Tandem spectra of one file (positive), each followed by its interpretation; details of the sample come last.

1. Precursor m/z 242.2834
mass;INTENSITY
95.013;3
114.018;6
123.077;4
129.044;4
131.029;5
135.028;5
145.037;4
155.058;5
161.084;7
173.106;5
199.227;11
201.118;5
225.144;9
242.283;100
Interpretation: Tentative composition C16H36N+. A better scan would help confirm this. Elutes at 8.4 min.

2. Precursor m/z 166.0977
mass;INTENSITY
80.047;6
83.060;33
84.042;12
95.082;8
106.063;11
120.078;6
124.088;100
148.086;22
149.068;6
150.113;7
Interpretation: Mass differences fit H2O to 148.086. Tentative composition C8H12N3O+. A better scan would help confirm this. Elutes at 8.4 min.

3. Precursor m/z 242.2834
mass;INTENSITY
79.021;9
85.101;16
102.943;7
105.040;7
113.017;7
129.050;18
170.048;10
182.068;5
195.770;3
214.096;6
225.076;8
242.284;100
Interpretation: Tentative composition C16H36N+. Elutes at 8.4 min.

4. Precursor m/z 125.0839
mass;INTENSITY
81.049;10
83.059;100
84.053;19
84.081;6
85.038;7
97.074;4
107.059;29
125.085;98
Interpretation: Low-mass fragments fit 84.081 C5H10N+. No formula scored well. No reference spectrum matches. Elutes at 8.5 min.

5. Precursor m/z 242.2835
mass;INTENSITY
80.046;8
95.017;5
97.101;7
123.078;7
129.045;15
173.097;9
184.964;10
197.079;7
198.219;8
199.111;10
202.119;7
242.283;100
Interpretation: Tentative composition C16H36N+. Elutes at 8.5 min.

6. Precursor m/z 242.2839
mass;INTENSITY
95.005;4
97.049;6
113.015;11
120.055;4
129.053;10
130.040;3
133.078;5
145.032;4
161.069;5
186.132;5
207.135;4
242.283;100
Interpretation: Tentative composition C16H36N+. Elutes at 8.5 min.

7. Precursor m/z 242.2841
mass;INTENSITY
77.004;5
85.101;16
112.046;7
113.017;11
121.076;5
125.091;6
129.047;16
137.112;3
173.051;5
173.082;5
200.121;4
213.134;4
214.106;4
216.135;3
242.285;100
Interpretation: Tentative composition C16H36N+. Elutes at 8.5 min.

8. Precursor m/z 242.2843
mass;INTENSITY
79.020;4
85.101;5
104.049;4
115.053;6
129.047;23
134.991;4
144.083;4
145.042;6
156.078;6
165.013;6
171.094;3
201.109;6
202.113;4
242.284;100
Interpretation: Tentative composition C16H36N+. Elutes at 8.6 min.

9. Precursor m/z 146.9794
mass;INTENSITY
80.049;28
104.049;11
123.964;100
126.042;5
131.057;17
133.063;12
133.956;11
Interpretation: Reads as inorganic or metal-containing ion. Estimated probability 0.80. Elutes at 8.6 min.

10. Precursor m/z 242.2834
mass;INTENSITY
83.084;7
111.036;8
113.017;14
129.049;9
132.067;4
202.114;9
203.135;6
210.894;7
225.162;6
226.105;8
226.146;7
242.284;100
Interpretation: Composition C16H36N+; not identified further. A better scan would help confirm this. Elutes at 8.6 min.

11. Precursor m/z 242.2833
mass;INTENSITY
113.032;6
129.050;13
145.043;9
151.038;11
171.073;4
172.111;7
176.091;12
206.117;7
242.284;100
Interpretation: Composition C16H36N+; not identified further. A better scan would help confirm this. Elutes at 8.7 min.

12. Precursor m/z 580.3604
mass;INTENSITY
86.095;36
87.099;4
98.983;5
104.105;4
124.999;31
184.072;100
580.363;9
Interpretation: Likely formula C28H54NO9P ([M+H]+, ion C28H55NO9P+). Class: Glycerophospholipids. Estimated probability 0.91. Elutes at 8.8 min.

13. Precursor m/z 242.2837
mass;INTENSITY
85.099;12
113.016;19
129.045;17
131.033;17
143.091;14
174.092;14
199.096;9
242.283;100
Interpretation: Tentative composition C16H36N+. Elutes at 8.8 min.

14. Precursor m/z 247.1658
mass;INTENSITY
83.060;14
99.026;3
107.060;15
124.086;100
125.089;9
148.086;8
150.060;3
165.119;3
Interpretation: Tentative composition C12H19N6+. Estimated probability 0.74. Elutes at 8.8 min.

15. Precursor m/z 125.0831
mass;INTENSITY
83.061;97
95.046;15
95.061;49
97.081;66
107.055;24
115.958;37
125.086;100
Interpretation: Low-mass fragments fit 95.061 C5H7N2+, 83.061 C4H7N2+. No formula scored well. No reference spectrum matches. Elutes at 8.8 min.

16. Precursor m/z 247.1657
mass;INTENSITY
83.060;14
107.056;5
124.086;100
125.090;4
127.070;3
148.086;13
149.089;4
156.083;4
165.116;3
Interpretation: Tentative composition C12H19N6+. Estimated probability 0.74. Elutes at 8.8 min.

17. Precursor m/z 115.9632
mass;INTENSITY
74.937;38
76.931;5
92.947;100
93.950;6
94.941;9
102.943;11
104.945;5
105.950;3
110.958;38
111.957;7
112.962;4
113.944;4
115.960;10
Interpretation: Reads as inorganic or metal-containing ion. Estimated probability 0.80. Elutes at 8.8 min.

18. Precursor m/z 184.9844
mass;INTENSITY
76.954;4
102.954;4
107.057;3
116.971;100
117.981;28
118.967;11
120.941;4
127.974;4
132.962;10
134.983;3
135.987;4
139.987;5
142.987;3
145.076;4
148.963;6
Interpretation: Reads as inorganic or metal-containing ion. Estimated probability 0.80. Elutes at 8.8 min.

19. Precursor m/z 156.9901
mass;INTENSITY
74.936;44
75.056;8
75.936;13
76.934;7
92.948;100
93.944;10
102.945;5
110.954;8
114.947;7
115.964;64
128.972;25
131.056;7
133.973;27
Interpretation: Reads as inorganic or metal-containing ion. Estimated probability 0.80. Elutes at 8.8 min.

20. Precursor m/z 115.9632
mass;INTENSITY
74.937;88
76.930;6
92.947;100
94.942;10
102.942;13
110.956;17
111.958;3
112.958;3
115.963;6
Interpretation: Reads as inorganic or metal-containing ion. Estimated probability 0.80. Elutes at 8.8 min.

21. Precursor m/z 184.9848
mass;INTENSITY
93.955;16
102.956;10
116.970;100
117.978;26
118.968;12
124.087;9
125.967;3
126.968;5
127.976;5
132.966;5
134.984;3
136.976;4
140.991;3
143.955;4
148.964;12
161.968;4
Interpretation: Reads as inorganic or metal-containing ion. Estimated probability 0.80. Elutes at 8.8 min.

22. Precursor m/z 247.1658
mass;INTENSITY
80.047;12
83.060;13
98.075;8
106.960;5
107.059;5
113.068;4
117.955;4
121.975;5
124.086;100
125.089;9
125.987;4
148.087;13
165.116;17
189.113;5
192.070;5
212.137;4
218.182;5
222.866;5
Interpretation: Composition C12H19N6+; not identified further. A better scan would help confirm this. Estimated probability 0.95. Elutes at 8.8 min.

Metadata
Listed for the study as a whole: Mus musculus, Trypanosoma cruzi
Acquired on: maXis
Study: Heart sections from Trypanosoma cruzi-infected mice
